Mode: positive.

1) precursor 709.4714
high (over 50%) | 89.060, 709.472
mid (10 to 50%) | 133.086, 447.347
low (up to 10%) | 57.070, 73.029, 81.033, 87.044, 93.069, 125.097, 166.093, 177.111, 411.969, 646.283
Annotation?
[M+Na]+ of C34H70O13; a weak lead is CCCCCCCCCCOCCOCCOCCOCCOCCOCCOCCOCCOCCOCCOCCOCCO or something close to it. This ion alone may not settle the call. (p = 0.52). Observed at 6.1 min.
Peaks:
- 709.472 C34H70NaO13+ (precursor)
- 133.086 C6H13O3+
- 125.097 C8H13O+
- 93.069 C7H9+
- 89.060 C4H9O2+
- 87.044 C4H7O2+
- 81.033 C5H5O+
- 73.029 C3H5O2+
- 57.070 C4H9+

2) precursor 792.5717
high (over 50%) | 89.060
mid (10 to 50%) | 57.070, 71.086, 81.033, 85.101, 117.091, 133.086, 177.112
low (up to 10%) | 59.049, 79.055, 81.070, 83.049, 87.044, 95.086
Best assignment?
[M+NH4]+ of C38H78O15; a weak lead is CCCCCCCCCCOCCOCCOCCOCCOCCOCCOCCOCCOCCOCCOCCOCCOCCOCCO or something close to it. (p = 0.67). Observed at 6.1 min.
Peaks:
- 177.112 C8H17O4+
- 133.086 C6H13O3+
- 117.091 C6H13O2+
- 95.086 C7H11+
- 89.060 C4H9O2+
- 87.044 C4H7O2+
- 85.101 C6H13+
- 83.049 C5H7O+
- 81.070 C6H9+
- 81.033 C5H5O+
- 79.055 C6H7+
- 71.086 C5H11+
- 59.049 C3H7O+
- 57.070 C4H9+
Chance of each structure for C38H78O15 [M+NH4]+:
- 0.67 CCCCCCCCCCOCCOCCOCCOCCOCCOCCOCCOCCOCCOCCOCCOCCOCCOCCO
- 0.33 other

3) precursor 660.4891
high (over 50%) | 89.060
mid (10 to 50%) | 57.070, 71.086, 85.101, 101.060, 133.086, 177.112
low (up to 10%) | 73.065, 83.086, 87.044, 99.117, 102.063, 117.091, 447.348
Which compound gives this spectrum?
[M+NH4]+ of C32H66O12; a weak lead is CCCCCCCCCCOCCOCCOCCOCCOCCOCCOCCOCCOCCOCCOCCO or something close to it. (p = 0.60). Observed at 6.1 min.
Peaks:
- 177.112 C8H17O4+
- 133.086 C6H13O3+
- 117.091 C6H13O2+
- 101.060 C5H9O2+
- 99.117 C7H15+
- 89.060 C4H9O2+
- 87.044 C4H7O2+
- 85.101 C6H13+
- 83.086 C6H11+
- 73.065 C4H9O+
- 71.086 C5H11+
- 57.070 C4H9+
Chance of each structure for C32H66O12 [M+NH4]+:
- 0.60 CCCCCCCCCCOCCOCCOCCOCCOCCOCCOCCOCCOCCOCCOCCO
- 0.40 other

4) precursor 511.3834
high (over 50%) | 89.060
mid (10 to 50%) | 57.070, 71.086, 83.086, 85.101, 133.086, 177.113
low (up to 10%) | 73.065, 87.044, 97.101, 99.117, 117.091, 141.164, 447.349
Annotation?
[M+H]+ of C26H54O9; a weak lead is CCCCCCCCCCOCCOCCOCCOCCOCCOCCOCCOCCO or something close to it. (p = 0.62). Observed at 6.1 min.
Peaks:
- 177.113 C8H17O4+
- 133.086 C6H13O3+
- 117.091 C6H13O2+
- 99.117 C7H15+
- 89.060 C4H9O2+
- 87.044 C4H7O2+
- 85.101 C6H13+
- 83.086 C6H11+
- 73.065 C4H9O+
- 71.086 C5H11+
- 57.070 C4H9+
Chance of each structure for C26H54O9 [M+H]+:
- 0.62 CCCCCCCCCCOCCOCCOCCOCCOCCOCCOCCOCCO
- 0.38 other

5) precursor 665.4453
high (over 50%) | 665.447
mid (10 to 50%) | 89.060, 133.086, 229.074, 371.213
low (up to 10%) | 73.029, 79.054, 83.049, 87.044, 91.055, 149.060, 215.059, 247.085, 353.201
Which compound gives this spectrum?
C32H66NaO12+; most likely C32H66O12 as [M+Na]+. No structure assigned. Likely class: Organooxygen compounds. This ion alone may not settle the call. (p = 0.90). Observed at 6.1 min.
Peaks:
- 665.447 C32H66NaO12+ (precursor)
- 149.060 C9H9O2+
- 133.086 C6H13O3+
- 91.055 C7H7+
- 89.060 C4H9O2+
- 87.044 C4H7O2+
- 83.049 C5H7O+
- 79.054 C6H7+
- 73.029 C3H5O2+

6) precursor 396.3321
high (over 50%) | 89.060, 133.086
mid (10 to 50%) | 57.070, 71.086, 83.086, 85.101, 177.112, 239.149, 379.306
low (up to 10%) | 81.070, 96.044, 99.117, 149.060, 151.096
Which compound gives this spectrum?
[M+NH4]+ of C20H42O6; a weak lead is 2-[2-[2-[2-(2-decoxyethoxy)ethoxy]ethoxy]ethoxy]ethanol, CCCCCCCCCCOCCOCCOCCOCCOCCO or something close to it. (p = 0.52). Observed at 6.1 min.
Peaks:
- 379.306 C20H43O6+ loss of NH3
- 239.149 C10H23O6+
- 177.112 C8H17O4+
- 151.096 C6H15O4+
- 133.086 C6H13O3+
- 99.117 C7H15+
- 89.060 C4H9O2+
- 85.101 C6H13+
- 83.086 C6H11+
- 81.070 C6H9+
- 71.086 C5H11+
- 57.070 C4H9+
Chance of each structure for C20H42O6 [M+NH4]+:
- 0.52 2-[2-[2-[2-(2-decoxyethoxy)ethoxy]ethoxy]ethoxy]ethanol, CCCCCCCCCCOCCOCCOCCOCCOCCO
- 0.06 CCCCC(C)CCCCOCCOCCOCCOCCOCCO
- 0.05 CCCCCCC(C)CCOCCOCCOCCOCCOCCO
- 0.04 CC(C)CCCCCCCOCCOCCOCCOCCOCCO
- 0.04 CCCCCC(C)CCCOCCOCCOCCOCCOCCO
- 0.29 other

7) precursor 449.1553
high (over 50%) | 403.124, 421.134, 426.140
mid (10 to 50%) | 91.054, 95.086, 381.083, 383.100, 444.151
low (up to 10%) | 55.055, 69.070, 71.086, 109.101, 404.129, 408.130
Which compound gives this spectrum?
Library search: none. No formula scored well. By mass alone: 109.101 C8H13+, 95.086 C7H11+, 91.054 C7H7+, 71.086 C5H11+, 55.055 C4H7+. Observed at 6.1 min.

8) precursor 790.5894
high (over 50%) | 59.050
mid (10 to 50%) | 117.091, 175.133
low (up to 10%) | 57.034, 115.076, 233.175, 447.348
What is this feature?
[M+NH4]+ of C39H80O14, probably CC(O)COC(C)COC(C)COC(C)COC(C)COC(C)COC(C)COC(C)COC(C)COC(C)COC(C)COC(C)COC(C)CO. (p = 0.77). Observed at 6.1 min.
Peaks:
- 175.133 C9H19O3+
- 117.091 C6H13O2+
- 115.076 C6H11O2+
- 59.050 C3H7O+
- 57.034 C3H5O+
Chance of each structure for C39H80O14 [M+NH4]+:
- 0.77 CC(O)COC(C)COC(C)COC(C)COC(C)COC(C)COC(C)COC(C)COC(C)COC(C)COC(C)COC(C)COC(C)CO
- 0.23 other

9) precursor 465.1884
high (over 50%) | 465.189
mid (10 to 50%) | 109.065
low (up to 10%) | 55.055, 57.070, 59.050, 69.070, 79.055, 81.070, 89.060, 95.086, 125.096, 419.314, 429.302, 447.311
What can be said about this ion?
C25H30NaO7+; most likely C25H30O7 as [M+Na]+. No structure assigned. This ion alone may not settle the call. (p = 0.77). Observed at 6.2 min.
Peaks:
- 465.189 C25H30NaO7+ (precursor)
- 125.096 C8H13O+
- 109.065 C7H9O+
- 95.086 C7H11+
- 81.070 C6H9+
- 79.055 C6H7+
- 69.070 C5H9+
- 59.050 C3H7O+
- 57.070 C4H9+
- 55.055 C4H7+

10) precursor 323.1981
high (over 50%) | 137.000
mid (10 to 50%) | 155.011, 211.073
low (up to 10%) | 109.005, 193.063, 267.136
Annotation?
[M+H]+ of C15H31O5P, probably butyl 3-dibutoxyphosphorylpropanoate, CCCCOC(=O)CCP(=O)(OCCCC)OCCCC. Likely class: Organic phosphonic acids and derivatives. (p = 0.73). Observed at 6.2 min.
Peaks:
- 267.136 C11H24O5P+ loss of C4H8
- 211.073 C7H16O5P+
- 193.063 C7H14O4P+
- 155.011 C3H8O5P+
- 137.000 C3H6O4P+
Chance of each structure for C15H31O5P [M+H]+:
- 0.73 butyl 3-dibutoxyphosphorylpropanoate, CCCCOC(=O)CCP(=O)(OCCCC)OCCCC
- 0.27 other

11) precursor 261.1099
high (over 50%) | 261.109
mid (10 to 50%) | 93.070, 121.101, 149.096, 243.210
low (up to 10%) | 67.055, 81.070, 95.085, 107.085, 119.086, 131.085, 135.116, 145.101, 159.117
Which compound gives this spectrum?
C13H18NaO4+; most likely C13H18O4 as [M+Na]+. No structure assigned. (p = 0.75). Observed at 6.3 min.
Peaks:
- 261.109 C13H18NaO4+ (precursor)
- 159.117 C12H15+
- 149.096 C10H13O+
- 145.101 C11H13+
- 135.116 C10H15+
- 131.085 C10H11+
- 121.101 C9H13+
- 119.086 C9H11+
- 107.085 C8H11+
- 95.085 C7H11+
- 93.070 C7H9+
- 81.070 C6H9+
- 67.055 C5H7+

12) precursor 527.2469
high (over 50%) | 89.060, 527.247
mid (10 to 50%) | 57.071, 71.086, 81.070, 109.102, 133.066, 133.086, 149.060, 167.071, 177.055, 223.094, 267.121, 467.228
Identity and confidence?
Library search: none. No formula scored well. Mass differences fit C2H4O2 to 467.228. By mass alone: 133.086 C6H13O3+, 109.102 C8H13+, 89.060 C4H9O2+, 81.070 C6H9+, 71.086 C5H11+, 57.071 C4H9+. Commonly read as 133.086 (polyethylene glycol unit), 89.060 (polyethylene glycol unit), though other structures fit. Observed at 6.3 min.

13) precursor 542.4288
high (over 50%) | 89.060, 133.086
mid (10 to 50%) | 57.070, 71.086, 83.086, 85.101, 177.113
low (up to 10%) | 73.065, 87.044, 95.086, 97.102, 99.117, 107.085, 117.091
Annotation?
[M+NH4]+ of C27H56O9; a weak lead is CCCCCCCCCCCOCCOCCOCCOCCOCCOCCOCCOCCO or something close to it. Likely class: Organooxygen compounds. (p = 0.60). Observed at 6.3 min.
Peaks:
- 177.113 C8H17O4+
- 133.086 C6H13O3+
- 117.091 C6H13O2+
- 99.117 C7H15+
- 97.102 C7H13+
- 95.086 C7H11+
- 89.060 C4H9O2+
- 87.044 C4H7O2+
- 85.101 C6H13+
- 83.086 C6H11+
- 73.065 C4H9O+
- 71.086 C5H11+
- 57.070 C4H9+
Chance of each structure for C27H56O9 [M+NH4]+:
- 0.60 CCCCCCCCCCCOCCOCCOCCOCCOCCOCCOCCOCCO
- 0.40 other

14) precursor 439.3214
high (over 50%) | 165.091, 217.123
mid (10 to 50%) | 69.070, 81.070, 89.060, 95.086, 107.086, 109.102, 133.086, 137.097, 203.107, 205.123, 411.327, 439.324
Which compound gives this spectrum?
Tentative composition C29H43O3+. (p = 0.77). Observed at 6.3 min.
Peaks:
- 439.324 C29H43O3+ (precursor)
- 411.327 C28H43O2+ loss of CO
- 217.123 C14H17O2+
- 205.123 C13H17O2+
- 203.107 C13H15O2+
- 165.091 C10H13O2+
- 137.097 C9H13O+
- 109.102 C8H13+
- 107.086 C8H11+
- 95.086 C7H11+
- 81.070 C6H9+
- 69.070 C5H9+

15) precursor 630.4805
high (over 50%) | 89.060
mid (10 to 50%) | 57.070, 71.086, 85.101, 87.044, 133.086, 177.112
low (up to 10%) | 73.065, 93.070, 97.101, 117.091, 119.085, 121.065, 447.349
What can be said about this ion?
[M+NH4]+ of C31H64O11; a weak lead is CCCCCCCCCCCOCCOCCOCCOCCOCCOCCOCCOCCOCCOCCO or something close to it. (p = 0.60). Observed at 6.4 min.
Peaks:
- 177.112 C8H17O4+
- 133.086 C6H13O3+
- 121.065 C8H9O+
- 117.091 C6H13O2+
- 89.060 C4H9O2+
- 87.044 C4H7O2+
- 85.101 C6H13+
- 73.065 C4H9O+
- 71.086 C5H11+
- 57.070 C4H9+
Chance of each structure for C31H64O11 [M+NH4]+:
- 0.60 CCCCCCCCCCCOCCOCCOCCOCCOCCOCCOCCOCCOCCOCCO
- 0.40 other

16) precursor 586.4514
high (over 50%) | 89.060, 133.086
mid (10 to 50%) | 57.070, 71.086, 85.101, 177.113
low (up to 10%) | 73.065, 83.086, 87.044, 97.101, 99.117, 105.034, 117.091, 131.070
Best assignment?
[M+NH4]+ of C29H60O10; a weak lead is CCCCCCCCCCCOCCOCCOCCOCCOCCOCCOCCOCCOCCO or something close to it. (p = 0.61). Observed at 6.4 min.
Peaks:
- 177.113 C8H17O4+
- 133.086 C6H13O3+
- 117.091 C6H13O2+
- 99.117 C7H15+
- 97.101 C7H13+
- 89.060 C4H9O2+
- 87.044 C4H7O2+
- 85.101 C6H13+
- 73.065 C4H9O+
- 71.086 C5H11+
- 57.070 C4H9+
Chance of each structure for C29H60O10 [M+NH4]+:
- 0.61 CCCCCCCCCCCOCCOCCOCCOCCOCCOCCOCCOCCOCCO
- 0.39 other

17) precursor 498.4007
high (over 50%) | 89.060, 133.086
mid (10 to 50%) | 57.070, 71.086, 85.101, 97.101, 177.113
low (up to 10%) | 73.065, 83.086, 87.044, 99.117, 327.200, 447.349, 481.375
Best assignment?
[M+NH4]+ of C25H52O8; a weak lead is CCCCCCCCCCCOCCOCCOCCOCCOCCOCCOCCO or something close to it. (p = 0.52). Observed at 6.4 min.
Peaks:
- 481.375 C25H53O8+ loss of NH3
- 327.200 C14H31O8+
- 177.113 C8H17O4+
- 133.086 C6H13O3+
- 97.101 C7H13+
- 89.060 C4H9O2+
- 87.044 C4H7O2+
- 85.101 C6H13+
- 83.086 C6H11+
- 73.065 C4H9O+
- 71.086 C5H11+
- 57.070 C4H9+
Chance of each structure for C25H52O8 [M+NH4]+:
- 0.30 CCCCCCCCCCOCC(C)OCCOCCOCCOCCOCCOCCO
- 0.12 CCCCCCCCCCCOCCOCCOCCOCCOCCOCCOCCO
- 0.58 other

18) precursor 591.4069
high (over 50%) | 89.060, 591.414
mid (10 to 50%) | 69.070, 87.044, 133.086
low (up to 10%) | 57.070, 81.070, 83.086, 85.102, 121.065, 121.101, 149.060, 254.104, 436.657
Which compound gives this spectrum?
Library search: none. No formula scored well. By mass alone: 121.101 C9H13+, 121.065 C8H9O+, 89.060 C4H9O2+, 87.044 C4H7O2+, 85.102 C6H13+, 83.086 C6H11+, 81.070 C6H9+, 69.070 C5H9+, 57.070 C4H9+. Commonly read as 89.060 (polyethylene glycol unit), though other structures fit. Observed at 6.4 min.

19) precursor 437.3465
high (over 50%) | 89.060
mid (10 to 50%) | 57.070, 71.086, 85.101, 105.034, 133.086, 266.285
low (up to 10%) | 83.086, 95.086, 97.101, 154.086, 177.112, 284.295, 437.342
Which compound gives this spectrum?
[M+H]+ of C23H48O7; a weak lead is CCCCCCCCCCCOCCOCCOCCOCCOCCOCCO or something close to it. Likely class: Organooxygen compounds. (p = 0.58). Observed at 6.4 min.
Peaks:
- 177.112 C8H17O4+
- 133.086 C6H13O3+
- 105.034 C7H5O+
- 97.101 C7H13+
- 95.086 C7H11+
- 89.060 C4H9O2+
- 85.101 C6H13+
- 83.086 C6H11+
- 71.086 C5H11+
- 57.070 C4H9+
Chance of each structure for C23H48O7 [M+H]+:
- 0.58 CCCCCCCCCCCOCCOCCOCCOCCOCCOCCO
- 0.42 other

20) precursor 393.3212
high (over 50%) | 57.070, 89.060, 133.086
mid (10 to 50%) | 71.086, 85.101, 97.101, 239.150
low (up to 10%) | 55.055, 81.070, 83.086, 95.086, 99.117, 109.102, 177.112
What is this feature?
Likely 2-[2-[2-[2-(2-undecoxyethoxy)ethoxy]ethoxy]ethoxy]ethanol, CCCCCCCCCCCOCCOCCOCCOCCOCCO or a close isomer (C21H44O6, [M+H]+). Likely class: Organooxygen compounds. (p = 0.70). Observed at 6.4 min.
Peaks:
- 239.150 C10H23O6+
- 97.101 C7H13+
- 85.101 C6H13+
- 81.070 C6H9+
- 71.086 C5H11+
- 57.070 C4H9+
Chance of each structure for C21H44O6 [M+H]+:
- 0.70 2-[2-[2-[2-(2-undecoxyethoxy)ethoxy]ethoxy]ethoxy]ethanol, CCCCCCCCCCCOCCOCCOCCOCCOCCO
- 0.30 other

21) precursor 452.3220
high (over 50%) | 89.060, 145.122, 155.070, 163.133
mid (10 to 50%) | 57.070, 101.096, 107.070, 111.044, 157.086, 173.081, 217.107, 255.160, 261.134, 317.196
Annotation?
[M+NH4]+ of C22H42O8, probably Bis[2-(2-butoxyethoxy)ethyl] hexandioate, CCCCOCCOCCOC(=O)CCCCC(=O)OCCOCCOCCCC. (p = 0.71). Observed at 6.4 min.
Peaks:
- 217.107 C10H17O5+
- 173.081 C8H13O4+
- 163.133 C8H19O3+ (*OCCOCCOCCCC)
- 157.086 C8H13O3+
- 155.070 C8H11O3+
- 145.122 C8H17O2+ (*CCOCCOCCCC)
- 111.044 C6H7O2+
- 107.070 C4H11O3+
- 101.096 C6H13O+ (*CCOCCCC)
- 89.060 C4H9O2+
- 57.070 C4H9+ (*CCCC)
Chance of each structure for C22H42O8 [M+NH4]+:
- 0.71 Bis[2-(2-butoxyethoxy)ethyl] hexandioate, CCCCOCCOCCOC(=O)CCCCC(=O)OCCOCCOCCCC
- 0.03 bis[2-(2-butoxyethoxy)ethyl] 2-propylpropanedioate, CCCCOCCOCCOC(=O)C(CCC)C(=O)OCCOCCOCCCC
- 0.26 other

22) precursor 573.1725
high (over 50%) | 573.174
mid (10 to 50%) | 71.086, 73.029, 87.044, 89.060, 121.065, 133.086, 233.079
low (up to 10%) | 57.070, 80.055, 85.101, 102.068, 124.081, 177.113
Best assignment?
C30H30NaO10+; most likely C30H30O10 as [M+Na]+. No structure assigned. This ion alone may not settle the call. (p = 0.90). Observed at 6.5 min.
Peaks:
- 573.174 C30H30NaO10+ (precursor)
- 233.079 C11H14NaO4+
- 177.113 C8H17O4+
- 133.086 C6H13O3+
- 121.065 C8H9O+
- 89.060 C4H9O2+
- 87.044 C4H7O2+
- 85.101 C6H13+
- 73.029 C3H5O2+
- 71.086 C5H11+
- 57.070 C4H9+

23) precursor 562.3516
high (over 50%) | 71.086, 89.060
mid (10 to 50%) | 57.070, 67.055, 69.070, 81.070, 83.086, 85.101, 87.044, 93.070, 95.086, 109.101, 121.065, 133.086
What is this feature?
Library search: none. No formula scored well. By mass alone: 133.086 C6H13O3+, 121.065 C8H9O+, 109.101 C8H13+, 95.086 C7H11+, 93.070 C7H9+, 89.060 C4H9O2+, 87.044 C4H7O2+, 85.101 C6H13+, 83.086 C6H11+, 81.070 C6H9+, 71.086 C5H11+, 69.070 C5H9+, 67.055 C5H7+, 57.070 C4H9+. Commonly read as 133.086 (polyethylene glycol unit), 89.060 (polyethylene glycol unit), though other structures fit. Observed at 6.7 min.

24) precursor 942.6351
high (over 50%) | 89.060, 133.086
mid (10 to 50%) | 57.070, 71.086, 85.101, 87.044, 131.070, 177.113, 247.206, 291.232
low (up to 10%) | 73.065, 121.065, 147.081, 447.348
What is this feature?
[M+NH4]+ of C47H88O17; a weak lead is CCCCCCCCCc1ccc(OCCOCCOCCOCCOCCOCCOCCOCCOCCOCCOCCOCCOCCOCCOCCOCCO)cc1 or something close to it. (p = 0.52). Observed at 6.7 min.
Peaks:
- 447.348 C28H47O4+
- 291.232 C19H31O2+
- 247.206 C17H27O+
- 177.113 C8H17O4+
- 147.081 C10H11O+
- 133.086 C6H13O3+
- 131.070 C6H11O3+
- 121.065 C8H9O+
- 89.060 C4H9O2+
- 87.044 C4H7O2+
- 85.101 C6H13+
- 73.065 C4H9O+
- 71.086 C5H11+
- 57.070 C4H9+
Chance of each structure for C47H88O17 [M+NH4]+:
- 0.37 CCCCCCCCCc1ccc(OCCOCCOCCOCCOCCOCCOCCOCCOCCOCCOCCOCCOCCOCCOCCOCCO)cc1
- 0.07 CCCCCCC(C)(C)c1ccc(OCCOCCOCCOCCOCCOCCOCCOCCOCCOCCOCCOCCOCCOCCOCCOCCO)cc1
- 0.06 CCCCCC(C)(CC)c1ccc(OCCOCCOCCOCCOCCOCCOCCOCCOCCOCCOCCOCCOCCOCCOCCOCCO)cc1
- 0.06 CCCC(C)(CC(C)C)c1ccc(OCCOCCOCCOCCOCCOCCOCCOCCOCCOCCOCCOCCOCCOCCOCCOCCO)cc1
- 0.44 other

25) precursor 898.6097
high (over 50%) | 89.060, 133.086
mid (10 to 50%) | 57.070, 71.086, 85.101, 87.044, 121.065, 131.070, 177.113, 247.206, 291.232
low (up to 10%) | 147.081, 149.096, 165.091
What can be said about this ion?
[M+NH4]+ of C45H84O16; a weak lead is CCCCCCCCCc1ccc(OCCOCCOCCOCCOCCOCCOCCOCCOCCOCCOCCOCCOCCOCCOCCO)cc1 or something close to it. (p = 0.52). Observed at 6.8 min.
Peaks:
- 291.232 C19H31O2+
- 247.206 C17H27O+
- 177.113 C8H17O4+
- 165.091 C10H13O2+
- 149.096 C10H13O+
- 147.081 C10H11O+
- 133.086 C6H13O3+
- 131.070 C6H11O3+
- 121.065 C8H9O+
- 89.060 C4H9O2+
- 87.044 C4H7O2+
- 85.101 C6H13+
- 71.086 C5H11+
- 57.070 C4H9+
Chance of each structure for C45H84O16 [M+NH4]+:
- 0.39 CCCCCCCCCc1ccc(OCCOCCOCCOCCOCCOCCOCCOCCOCCOCCOCCOCCOCCOCCOCCO)cc1
- 0.04 CCC(C)CCC(CC)c1ccc(OCCOCCOCCOCCOCCOCCOCCOCCOCCOCCOCCOCCOCCOCCOCCO)cc1
- 0.57 other

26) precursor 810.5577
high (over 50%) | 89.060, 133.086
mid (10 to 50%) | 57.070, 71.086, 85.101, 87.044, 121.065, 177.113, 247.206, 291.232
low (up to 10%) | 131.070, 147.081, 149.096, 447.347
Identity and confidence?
[M+NH4]+ of C41H76O14; a weak lead is CCCCCCCCCc1ccc(OCCOCCOCCOCCOCCOCCOCCOCCOCCOCCOCCOCCOCCO)cc1 or something close to it. (p = 0.52). Observed at 6.8 min.
Peaks:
- 291.232 C19H31O2+
- 247.206 C17H27O+
- 177.113 C8H17O4+
- 149.096 C10H13O+
- 147.081 C10H11O+
- 133.086 C6H13O3+
- 131.070 C6H11O3+
- 121.065 C8H9O+
- 89.060 C4H9O2+
- 87.044 C4H7O2+
- 85.101 C6H13+
- 71.086 C5H11+
- 57.070 C4H9+
Chance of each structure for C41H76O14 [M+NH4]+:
- 0.23 CCCCCCCCCc1ccc(OCCOCCOCCOCCOCCOCCOCCOCCOCCOCCOCCOCCOCCO)cc1
- 0.05 CCCCCCC(C)(C)c1ccc(OCCOCCOCCOCCOCCOCCOCCOCCOCCOCCOCCOCCOCCO)cc1
- 0.05 CCC(C)CCC(CC)c1ccc(OCCOCCOCCOCCOCCOCCOCCOCCOCCOCCOCCOCCOCCO)cc1
- 0.03 CCCCCC(C)(CC)c1ccc(OCCOCCOCCOCCOCCOCCOCCOCCOCCOCCOCCOCCOCCO)cc1
- 0.64 other

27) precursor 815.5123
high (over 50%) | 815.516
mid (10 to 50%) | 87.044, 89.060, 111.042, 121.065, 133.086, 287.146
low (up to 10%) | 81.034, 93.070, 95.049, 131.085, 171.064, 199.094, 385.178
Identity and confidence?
C41H76NaO14+; most likely C41H76O14 as [M+Na]+. No structure assigned. (p = 0.76). Observed at 6.8 min.
Peaks:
- 815.516 C41H76NaO14+ (precursor)
- 287.146 C12H24NaO6+
- 199.094 C8H16NaO4+
- 171.064 C6H12NaO4+
- 133.086 C6H13O3+
- 131.085 C10H11+
- 121.065 C8H9O+
- 111.042 C4H8NaO2+
- 95.049 C6H7O+
- 93.070 C7H9+
- 89.060 C4H9O2+
- 87.044 C4H7O2+
- 81.034 C5H5O+
Chance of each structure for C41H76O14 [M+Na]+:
- 0.38 CCCCCCCCCc1ccc(OCCOCCOCCOCCOCCOCCOCCOCCOCCOCCOCCOCCOCCO)cc1
- 0.07 CCCCCCCCCOCCOCCOCCOCCOCCOCCOCCOCCOCCOCCOCCOCCOCCOc1ccccc1
- 0.03 CCCCCCC(C)(C)c1ccc(OCCOCCOCCOCCOCCOCCOCCOCCOCCOCCOCCOCCOCCO)cc1
- 0.52 other

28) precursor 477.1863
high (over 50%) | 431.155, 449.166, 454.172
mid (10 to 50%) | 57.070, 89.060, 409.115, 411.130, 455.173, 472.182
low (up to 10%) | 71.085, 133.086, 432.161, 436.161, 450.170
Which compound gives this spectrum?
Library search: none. No formula scored well. By mass alone: 133.086 C6H13O3+, 89.060 C4H9O2+, 71.085 C5H11+, 57.070 C4H9+. Commonly read as 89.060 (polyethylene glycol unit), though other structures fit. Observed at 6.8 min.

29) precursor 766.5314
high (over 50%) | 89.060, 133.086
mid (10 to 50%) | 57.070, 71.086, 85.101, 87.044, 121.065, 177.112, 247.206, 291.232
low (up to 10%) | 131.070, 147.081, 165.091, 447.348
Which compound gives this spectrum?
[M+NH4]+ of C39H72O13; a weak lead is CCCCCCCCCc1ccc(OCCOCCOCCOCCOCCOCCOCCOCCOCCOCCOCCOCCO)cc1 or something close to it. (p = 0.52). Observed at 6.8 min.
Peaks:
- 291.232 C19H31O2+
- 247.206 C17H27O+
- 177.112 C8H17O4+
- 165.091 C10H13O2+
- 147.081 C10H11O+
- 133.086 C6H13O3+
- 131.070 C6H11O3+
- 121.065 C8H9O+
- 89.060 C4H9O2+
- 87.044 C4H7O2+
- 85.101 C6H13+
- 71.086 C5H11+
- 57.070 C4H9+
Chance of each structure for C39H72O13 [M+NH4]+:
- 0.33 CCCCCCCCCc1ccc(OCCOCCOCCOCCOCCOCCOCCOCCOCCOCCOCCOCCO)cc1
- 0.04 CCCCCCC(C)(C)c1ccc(OCCOCCOCCOCCOCCOCCOCCOCCOCCOCCOCCOCCO)cc1
- 0.63 other

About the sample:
Organism or sample type: Homo sapiens
Instrument: Q Exactive
This injection: method: C18 RP-UHPLC Q Exactive positive; swab type: S2; extract: 50% methanol; material: feces
Title: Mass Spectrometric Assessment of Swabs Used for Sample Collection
Keywords: Swab, metabolomics, GNPS, feces
Accession: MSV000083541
